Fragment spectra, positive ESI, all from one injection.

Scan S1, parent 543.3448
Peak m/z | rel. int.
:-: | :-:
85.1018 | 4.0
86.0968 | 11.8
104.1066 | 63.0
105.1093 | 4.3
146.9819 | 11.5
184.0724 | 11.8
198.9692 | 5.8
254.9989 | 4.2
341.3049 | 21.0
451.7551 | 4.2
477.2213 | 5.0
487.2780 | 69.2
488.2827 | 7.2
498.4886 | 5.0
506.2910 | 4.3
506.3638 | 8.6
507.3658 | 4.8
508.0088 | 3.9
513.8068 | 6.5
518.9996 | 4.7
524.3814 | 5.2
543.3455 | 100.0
By mass alone: 104.1066 C5H14NO+, 86.0968 C5H12N+, 85.1018 C6H13+. Commonly read as 104.1066 (choline), though other structures fit. Eluted at 8.2 min.

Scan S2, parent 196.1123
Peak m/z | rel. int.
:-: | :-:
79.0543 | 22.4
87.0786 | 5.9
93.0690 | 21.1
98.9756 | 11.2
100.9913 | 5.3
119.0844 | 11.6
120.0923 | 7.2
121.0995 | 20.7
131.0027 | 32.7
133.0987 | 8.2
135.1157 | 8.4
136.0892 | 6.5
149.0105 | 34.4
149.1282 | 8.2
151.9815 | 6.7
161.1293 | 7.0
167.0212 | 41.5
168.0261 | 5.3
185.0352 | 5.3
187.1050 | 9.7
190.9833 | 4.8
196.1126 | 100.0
Tentative composition C14H14N+. May be an in-source fragment. Eluted at 8.2 min.

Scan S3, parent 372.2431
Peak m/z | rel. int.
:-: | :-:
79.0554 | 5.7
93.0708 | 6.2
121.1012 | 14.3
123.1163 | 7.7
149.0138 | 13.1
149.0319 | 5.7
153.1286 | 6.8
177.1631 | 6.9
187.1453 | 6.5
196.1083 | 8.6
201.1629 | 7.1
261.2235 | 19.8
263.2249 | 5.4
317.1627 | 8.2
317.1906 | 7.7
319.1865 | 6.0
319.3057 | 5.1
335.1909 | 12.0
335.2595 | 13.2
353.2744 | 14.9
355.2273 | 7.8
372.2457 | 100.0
By mass alone: 123.1163 C9H15+, 121.1012 C9H13+. Eluted at 8.2 min.

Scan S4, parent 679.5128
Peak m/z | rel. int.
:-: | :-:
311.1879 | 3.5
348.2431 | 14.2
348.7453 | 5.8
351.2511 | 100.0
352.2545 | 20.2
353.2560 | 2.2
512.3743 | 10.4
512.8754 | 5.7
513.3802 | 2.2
Tentative composition C38H72NaO8+. Another ion of the same compound would help confirm this. (p = 0.83). Eluted at 8.5 min.
Annotated peaks: 351.2511 C19H36NaO4+

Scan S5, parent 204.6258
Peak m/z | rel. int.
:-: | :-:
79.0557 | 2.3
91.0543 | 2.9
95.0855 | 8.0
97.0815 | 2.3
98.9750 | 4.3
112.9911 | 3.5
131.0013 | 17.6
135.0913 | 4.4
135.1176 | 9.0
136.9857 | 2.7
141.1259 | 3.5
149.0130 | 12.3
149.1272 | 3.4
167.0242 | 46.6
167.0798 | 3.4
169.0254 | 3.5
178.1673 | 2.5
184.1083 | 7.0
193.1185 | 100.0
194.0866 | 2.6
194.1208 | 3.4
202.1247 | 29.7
Unknown. Eluted at 8.5 min.

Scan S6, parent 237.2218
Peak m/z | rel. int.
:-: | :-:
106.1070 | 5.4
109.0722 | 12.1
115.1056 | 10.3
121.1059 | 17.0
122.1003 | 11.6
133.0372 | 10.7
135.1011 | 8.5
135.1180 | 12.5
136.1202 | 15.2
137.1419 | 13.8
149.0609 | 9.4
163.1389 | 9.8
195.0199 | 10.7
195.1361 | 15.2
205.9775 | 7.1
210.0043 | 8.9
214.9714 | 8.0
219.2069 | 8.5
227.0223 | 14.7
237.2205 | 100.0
Ion formula C16H29O+; adduct and structure open. A better scan would help confirm this. Some main peaks are unassigned, so the spectrum may be mixed. Eluted at 8.5 min.

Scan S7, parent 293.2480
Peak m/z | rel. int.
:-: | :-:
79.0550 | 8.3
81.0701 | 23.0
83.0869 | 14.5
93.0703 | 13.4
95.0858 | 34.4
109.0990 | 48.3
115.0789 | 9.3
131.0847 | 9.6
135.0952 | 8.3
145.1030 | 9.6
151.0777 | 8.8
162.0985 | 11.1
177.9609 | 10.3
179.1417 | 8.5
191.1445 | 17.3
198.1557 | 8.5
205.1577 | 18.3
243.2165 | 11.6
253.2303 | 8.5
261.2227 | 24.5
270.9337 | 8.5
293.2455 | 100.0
Losses from the precursor: CH4O to 261.2227. By mass alone: 95.0858 C7H11+, 93.0703 C7H9+, 81.0701 C6H9+. Eluted at 8.6 min.

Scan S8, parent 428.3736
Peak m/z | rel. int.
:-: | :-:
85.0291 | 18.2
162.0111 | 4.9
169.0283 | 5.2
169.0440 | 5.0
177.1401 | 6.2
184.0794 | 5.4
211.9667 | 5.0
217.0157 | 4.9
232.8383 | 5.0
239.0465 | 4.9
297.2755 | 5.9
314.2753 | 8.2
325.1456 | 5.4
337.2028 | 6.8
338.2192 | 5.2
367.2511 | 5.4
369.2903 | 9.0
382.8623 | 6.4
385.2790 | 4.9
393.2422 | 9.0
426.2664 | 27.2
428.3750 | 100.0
Tentative composition C25H50NO4+. Eluted at 8.6 min.

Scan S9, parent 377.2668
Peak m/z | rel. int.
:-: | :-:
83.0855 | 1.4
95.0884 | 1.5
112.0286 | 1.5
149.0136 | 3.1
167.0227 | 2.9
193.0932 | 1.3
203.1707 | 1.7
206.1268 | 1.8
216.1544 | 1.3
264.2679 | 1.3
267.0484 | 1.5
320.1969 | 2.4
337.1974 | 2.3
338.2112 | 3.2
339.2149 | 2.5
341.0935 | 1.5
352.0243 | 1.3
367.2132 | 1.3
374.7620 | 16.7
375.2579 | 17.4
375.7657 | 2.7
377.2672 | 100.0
Ion formula C21H38NaO4+; adduct and structure open. Another ion of the same compound would help confirm this. Eluted at 8.7 min.

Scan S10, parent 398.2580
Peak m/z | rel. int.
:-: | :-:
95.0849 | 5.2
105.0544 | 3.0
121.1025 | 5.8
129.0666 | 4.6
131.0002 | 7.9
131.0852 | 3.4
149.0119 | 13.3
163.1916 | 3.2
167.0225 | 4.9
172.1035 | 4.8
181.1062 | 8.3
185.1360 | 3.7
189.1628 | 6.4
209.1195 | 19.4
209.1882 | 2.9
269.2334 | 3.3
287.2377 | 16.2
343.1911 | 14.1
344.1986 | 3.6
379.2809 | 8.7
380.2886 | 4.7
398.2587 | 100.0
By mass alone: 131.0852 C10H11+, 105.0544 C4H9O3+, 95.0849 C7H11+. Eluted at 8.8 min.

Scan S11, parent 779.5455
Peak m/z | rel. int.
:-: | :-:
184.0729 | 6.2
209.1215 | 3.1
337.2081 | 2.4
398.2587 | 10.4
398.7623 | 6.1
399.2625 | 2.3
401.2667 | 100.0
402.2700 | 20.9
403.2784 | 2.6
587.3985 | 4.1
Tentatively the lipid MG 20:4 (C23H38O4, [2M+Na]+). Another ion of the same compound would help confirm this. (p = 0.65). Eluted at 8.8 min.
Annotated peaks: 401.2667 C23H38NaO4+

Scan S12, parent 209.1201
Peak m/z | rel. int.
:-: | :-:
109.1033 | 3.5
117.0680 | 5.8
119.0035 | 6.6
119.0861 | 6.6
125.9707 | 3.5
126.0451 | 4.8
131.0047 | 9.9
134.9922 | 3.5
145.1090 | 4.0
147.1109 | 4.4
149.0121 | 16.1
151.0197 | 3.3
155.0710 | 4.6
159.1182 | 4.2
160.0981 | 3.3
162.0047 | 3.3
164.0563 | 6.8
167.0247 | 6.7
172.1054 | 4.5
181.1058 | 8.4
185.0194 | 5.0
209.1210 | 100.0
No annotation. Eluted at 8.8 min.

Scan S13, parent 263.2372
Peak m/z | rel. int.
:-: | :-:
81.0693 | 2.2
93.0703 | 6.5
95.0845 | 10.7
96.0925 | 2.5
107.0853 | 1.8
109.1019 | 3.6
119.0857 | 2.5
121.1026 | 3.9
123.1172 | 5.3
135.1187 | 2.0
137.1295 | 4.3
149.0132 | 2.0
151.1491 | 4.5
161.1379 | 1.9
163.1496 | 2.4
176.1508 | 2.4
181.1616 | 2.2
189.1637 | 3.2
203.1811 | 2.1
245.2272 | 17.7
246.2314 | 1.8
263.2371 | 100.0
Ion formula C18H31O+; adduct and structure open. A better scan would help confirm this. (p = 0.97). Eluted at 8.8 min.
Annotated peaks: 81.0693 C6H9+ | 93.0703 C7H9+ | 107.0853 C8H11+ | 109.1019 C8H13+ | 119.0857 C9H11+ | 123.1172 C9H15+ | 151.1491 C11H19+ | 189.1637 C14H21+ | 245.2272 C18H29+ | 263.2371 C18H31O+ precursor

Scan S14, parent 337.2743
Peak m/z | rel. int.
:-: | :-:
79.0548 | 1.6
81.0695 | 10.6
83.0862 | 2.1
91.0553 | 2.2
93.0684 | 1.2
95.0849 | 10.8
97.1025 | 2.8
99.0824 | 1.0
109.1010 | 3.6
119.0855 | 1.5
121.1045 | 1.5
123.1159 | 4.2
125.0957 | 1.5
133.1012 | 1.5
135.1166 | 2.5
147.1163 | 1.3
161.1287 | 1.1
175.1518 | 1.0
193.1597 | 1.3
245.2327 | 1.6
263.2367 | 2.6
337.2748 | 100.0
Tentatively the lipid MG 18:2 (C21H38O4, [M+H-H2O]+). (p = 0.57). Eluted at 8.8 min.
Annotated peaks: 79.0548 C6H7+ | 81.0695 C6H9+ | 83.0862 C6H11+ | 91.0553 C7H7+ | 95.0849 C7H11+ | 109.1010 C8H13+ | 119.0855 C9H11+ | 125.0957 C8H13O+ | 133.1012 C10H13+ | 135.1166 C10H15+ | 147.1163 C11H15+ | 193.1597 C13H21O+ | 263.2367 C18H31O+ | 337.2748 C21H37O3+ precursor

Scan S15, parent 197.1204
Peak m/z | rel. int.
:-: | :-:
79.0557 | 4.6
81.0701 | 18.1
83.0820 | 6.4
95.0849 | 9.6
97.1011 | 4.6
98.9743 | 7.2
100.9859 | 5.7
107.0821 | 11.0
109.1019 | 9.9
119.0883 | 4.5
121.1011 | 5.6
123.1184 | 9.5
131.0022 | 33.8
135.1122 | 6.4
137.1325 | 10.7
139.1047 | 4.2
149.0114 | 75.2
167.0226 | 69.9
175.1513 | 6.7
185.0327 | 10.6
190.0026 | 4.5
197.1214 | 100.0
Unknown. Eluted at 8.9 min.

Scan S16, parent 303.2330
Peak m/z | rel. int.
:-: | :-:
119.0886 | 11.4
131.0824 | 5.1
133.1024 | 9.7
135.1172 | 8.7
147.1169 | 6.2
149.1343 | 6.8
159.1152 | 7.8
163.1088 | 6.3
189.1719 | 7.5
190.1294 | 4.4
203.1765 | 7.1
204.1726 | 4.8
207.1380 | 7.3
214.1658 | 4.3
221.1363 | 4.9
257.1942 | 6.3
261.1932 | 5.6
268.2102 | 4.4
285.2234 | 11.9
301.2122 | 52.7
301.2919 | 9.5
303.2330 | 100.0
Tentative composition C20H31O2+. Eluted at 8.9 min.

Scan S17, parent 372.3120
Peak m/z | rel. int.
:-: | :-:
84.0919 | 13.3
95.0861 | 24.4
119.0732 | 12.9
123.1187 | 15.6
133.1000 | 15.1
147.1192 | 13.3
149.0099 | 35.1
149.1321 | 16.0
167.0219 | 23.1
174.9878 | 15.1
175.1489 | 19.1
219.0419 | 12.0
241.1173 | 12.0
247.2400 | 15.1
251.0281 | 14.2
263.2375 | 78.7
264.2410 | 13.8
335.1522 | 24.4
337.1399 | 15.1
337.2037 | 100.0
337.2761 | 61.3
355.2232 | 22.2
Tentative composition C21H42NO4+. Some main peaks are unassigned, so the spectrum may be mixed. Eluted at 8.9 min.

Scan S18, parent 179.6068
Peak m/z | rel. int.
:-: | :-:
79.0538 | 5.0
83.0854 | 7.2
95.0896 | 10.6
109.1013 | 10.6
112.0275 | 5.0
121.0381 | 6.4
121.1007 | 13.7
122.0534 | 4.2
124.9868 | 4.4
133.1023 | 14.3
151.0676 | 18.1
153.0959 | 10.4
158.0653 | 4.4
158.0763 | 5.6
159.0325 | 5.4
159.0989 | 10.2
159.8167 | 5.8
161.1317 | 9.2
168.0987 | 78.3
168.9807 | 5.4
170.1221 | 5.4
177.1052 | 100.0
Unknown. Eluted at 8.9 min.

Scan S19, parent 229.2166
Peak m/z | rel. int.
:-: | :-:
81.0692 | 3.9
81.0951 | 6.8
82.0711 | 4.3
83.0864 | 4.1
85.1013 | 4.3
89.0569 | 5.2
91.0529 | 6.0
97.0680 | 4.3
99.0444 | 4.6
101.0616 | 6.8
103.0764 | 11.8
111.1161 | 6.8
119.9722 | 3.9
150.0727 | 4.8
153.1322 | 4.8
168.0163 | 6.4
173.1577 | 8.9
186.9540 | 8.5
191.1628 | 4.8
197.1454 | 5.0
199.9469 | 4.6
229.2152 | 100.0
Ion C14H29O2+, likely [M+H]+ of C14H28O2; structure open. Eluted at 8.9 min.

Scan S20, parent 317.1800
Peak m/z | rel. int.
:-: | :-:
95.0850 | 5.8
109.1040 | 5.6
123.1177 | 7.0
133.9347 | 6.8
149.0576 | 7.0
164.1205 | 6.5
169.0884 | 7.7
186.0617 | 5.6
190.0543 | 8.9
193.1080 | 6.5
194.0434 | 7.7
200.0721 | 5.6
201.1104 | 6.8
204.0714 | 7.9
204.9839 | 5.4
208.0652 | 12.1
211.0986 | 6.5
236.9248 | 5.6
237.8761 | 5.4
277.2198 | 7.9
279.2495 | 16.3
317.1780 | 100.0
By mass alone: 95.0850 C7H11+. Eluted at 8.9 min.

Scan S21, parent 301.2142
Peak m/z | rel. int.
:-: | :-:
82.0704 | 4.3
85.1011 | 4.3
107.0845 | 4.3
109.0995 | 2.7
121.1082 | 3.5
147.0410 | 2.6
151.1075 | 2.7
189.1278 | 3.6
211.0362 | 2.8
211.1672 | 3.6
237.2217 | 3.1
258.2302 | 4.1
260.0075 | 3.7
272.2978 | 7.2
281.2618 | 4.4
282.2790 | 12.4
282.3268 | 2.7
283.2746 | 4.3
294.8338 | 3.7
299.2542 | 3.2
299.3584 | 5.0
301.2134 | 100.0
Ion formula C18H30NaO2+; adduct and structure open. Another ion of the same compound would help confirm this. Eluted at 8.9 min.

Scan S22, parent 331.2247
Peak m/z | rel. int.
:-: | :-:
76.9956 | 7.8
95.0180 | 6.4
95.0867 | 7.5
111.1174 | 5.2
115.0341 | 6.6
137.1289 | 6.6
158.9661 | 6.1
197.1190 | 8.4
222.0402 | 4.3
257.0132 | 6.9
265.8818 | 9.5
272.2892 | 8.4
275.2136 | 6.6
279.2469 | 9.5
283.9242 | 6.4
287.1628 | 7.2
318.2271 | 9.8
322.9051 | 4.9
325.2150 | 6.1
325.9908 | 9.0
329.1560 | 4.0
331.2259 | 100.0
Tentative composition C19H32NaO3+. Another ion of the same compound would help confirm this. Eluted at 9.0 min.

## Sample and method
Organism: Mus musculus
Instrument: maXis
Study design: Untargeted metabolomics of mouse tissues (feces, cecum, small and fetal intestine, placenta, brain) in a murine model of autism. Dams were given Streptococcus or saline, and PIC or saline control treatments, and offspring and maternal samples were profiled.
Treatment: Streptococcus with saline
Material: small intestine
Title: CalTech murine model autism study
Accession: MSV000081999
